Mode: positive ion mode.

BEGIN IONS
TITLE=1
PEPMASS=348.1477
105.0351 26 C7H5O+
121.0299 42 C7H5O2+
122.0338 5
149.0624 100
151.0654 7
165.0569 81
166.0572 5
197.0123 5
215.0238 7
231.0201 5
END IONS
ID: Ion formula C18H22NO6+; adduct and structure open. tR 5.2 min.

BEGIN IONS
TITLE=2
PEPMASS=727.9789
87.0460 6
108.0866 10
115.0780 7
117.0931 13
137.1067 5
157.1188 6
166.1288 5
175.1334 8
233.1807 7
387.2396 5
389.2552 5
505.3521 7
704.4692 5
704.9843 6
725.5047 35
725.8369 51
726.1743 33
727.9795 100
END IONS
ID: Fragments with one fitting formula: 117.0931 C6H13O2+, 87.0460 C4H7O2+. No confident formula. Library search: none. tR 9.6 min.

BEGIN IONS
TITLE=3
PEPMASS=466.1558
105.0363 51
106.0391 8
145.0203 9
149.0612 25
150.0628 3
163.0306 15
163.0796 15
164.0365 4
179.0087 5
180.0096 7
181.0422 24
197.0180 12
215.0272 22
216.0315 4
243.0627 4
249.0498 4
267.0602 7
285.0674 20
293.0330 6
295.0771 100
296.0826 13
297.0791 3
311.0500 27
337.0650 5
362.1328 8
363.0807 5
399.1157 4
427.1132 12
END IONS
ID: No confident formula. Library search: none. tR 6.7 min.

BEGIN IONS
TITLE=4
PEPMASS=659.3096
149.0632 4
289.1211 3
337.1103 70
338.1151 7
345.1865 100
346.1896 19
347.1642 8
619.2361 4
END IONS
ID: Tentative formulas, best first: C37H47N4O3S2+, score 0.23. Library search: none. tR 6.5 min.

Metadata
Species: Homo sapiens
Acquired on: maXis
Preparation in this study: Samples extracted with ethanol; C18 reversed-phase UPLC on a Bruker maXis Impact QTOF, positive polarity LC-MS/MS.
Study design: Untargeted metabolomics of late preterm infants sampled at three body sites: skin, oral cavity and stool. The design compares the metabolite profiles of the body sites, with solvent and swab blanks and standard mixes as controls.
Method: C18 RP-UPLC maXis Impact positive mode
Clinical group: healthy late preterm infant
Material: skin swab
